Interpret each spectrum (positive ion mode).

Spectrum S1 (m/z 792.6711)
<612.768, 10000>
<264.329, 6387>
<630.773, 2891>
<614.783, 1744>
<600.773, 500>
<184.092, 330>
Composition C48H90NO7+; not identified further. A better scan would help confirm this. Much of the strong signal is not assigned to this ion. It comes off at 3671 s.

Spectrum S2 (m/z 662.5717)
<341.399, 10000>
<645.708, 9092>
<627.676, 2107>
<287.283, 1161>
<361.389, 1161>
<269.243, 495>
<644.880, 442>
Composition C41H76NO5+; not identified further. A better scan would help confirm this. Much of the strong signal is not assigned to this ion. It comes off at 3695 s.

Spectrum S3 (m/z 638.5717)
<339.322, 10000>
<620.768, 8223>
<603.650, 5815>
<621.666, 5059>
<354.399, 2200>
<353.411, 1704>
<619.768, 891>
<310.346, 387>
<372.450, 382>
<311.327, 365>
Best ion formula, uncertain: C39H76NO5+. A better scan would help confirm this. Much of the strong signal is not assigned to this ion. It comes off at 3689 s.

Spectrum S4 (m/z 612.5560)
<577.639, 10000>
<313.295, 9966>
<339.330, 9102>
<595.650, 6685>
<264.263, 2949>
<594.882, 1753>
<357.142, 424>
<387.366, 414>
Best ion formula, uncertain: C37H74NO5+. Much of the strong signal is not assigned to this ion. It comes off at 3667 s.

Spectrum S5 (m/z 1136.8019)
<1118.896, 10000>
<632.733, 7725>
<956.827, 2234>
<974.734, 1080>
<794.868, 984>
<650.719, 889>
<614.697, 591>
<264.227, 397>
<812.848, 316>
Best ion formula, uncertain: C60H114NO18+. This ion alone may not settle the call. It comes off at 3686 s.

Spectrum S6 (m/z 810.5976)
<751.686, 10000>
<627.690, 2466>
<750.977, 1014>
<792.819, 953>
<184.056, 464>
Best ion formula, uncertain: C46H85NO8P+. A better scan would help confirm this. Much of the strong signal is not assigned to this ion. It comes off at 3682 s.

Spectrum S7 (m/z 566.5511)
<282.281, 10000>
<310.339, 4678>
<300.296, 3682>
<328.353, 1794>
Best ion formula, uncertain: C36H72NO3+. Much of the strong signal is not assigned to this ion. It comes off at 3702 s.

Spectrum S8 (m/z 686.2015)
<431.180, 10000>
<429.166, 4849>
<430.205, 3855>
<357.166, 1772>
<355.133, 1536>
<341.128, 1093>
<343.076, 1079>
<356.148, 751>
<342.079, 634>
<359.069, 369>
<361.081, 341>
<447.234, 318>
Likely siloxane background ion. A better scan would help confirm this. Confidence 0.93. It comes off at 3666 s.

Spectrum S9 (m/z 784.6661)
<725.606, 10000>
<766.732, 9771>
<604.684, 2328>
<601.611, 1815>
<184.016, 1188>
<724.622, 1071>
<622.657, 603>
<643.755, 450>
Composition C46H90NO8+; not identified further. A better scan would help confirm this. Much of the strong signal is not assigned to this ion. It comes off at 3671 s.

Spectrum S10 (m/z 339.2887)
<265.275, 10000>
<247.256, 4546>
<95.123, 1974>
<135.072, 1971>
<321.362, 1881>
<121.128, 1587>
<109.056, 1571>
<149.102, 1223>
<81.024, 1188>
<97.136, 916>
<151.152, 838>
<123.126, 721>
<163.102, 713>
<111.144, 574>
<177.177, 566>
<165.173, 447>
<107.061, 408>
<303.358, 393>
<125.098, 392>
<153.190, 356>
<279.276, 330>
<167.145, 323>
Best ion formula, uncertain: C21H39O3+. A better scan would help confirm this. Much of the strong signal is not assigned to this ion. It comes off at 3693 s.

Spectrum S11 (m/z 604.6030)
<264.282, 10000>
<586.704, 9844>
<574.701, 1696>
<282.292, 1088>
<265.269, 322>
Likely inorganic or metal-containing ion. Confidence 0.80. It comes off at 3678 s.

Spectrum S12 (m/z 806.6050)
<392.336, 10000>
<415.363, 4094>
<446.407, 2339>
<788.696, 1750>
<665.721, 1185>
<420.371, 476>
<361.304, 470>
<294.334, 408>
Composition C47H85NO7P+; not identified further. A better scan would help confirm this. It comes off at 3708 s.

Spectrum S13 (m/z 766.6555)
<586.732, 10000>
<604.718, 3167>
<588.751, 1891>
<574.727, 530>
Composition C46H88NO7+; not identified further. A better scan would help confirm this. Much of the strong signal is not assigned to this ion. It comes off at 3674 s.

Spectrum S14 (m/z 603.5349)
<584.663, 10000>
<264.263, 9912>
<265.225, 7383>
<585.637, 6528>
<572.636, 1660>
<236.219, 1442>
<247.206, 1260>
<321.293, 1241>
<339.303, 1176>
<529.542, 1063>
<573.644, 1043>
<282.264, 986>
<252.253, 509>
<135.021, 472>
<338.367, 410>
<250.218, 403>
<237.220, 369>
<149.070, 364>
Best ion formula, uncertain: C39H71O4+. A better scan would help confirm this. Much of the strong signal is not assigned to this ion. It comes off at 3696 s.

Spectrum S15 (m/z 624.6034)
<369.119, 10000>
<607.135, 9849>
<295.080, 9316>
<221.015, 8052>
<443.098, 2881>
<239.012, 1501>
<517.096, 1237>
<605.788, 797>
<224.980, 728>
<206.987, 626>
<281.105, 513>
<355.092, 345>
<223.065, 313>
Likely siloxane background ion. A better scan would help confirm this. Confidence 0.93. It comes off at 3698 s.

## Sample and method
Species: Homo sapiens
Acquired on: LTQ Orbitrap Velos
Run details: time: 36 h; material: primary lung fibroblasts; method: lipidomics LC-MS/MS, positive mode, HSS T3, LTQ Orbitrap Velos; treatment: icMERS-CoV infection
Title: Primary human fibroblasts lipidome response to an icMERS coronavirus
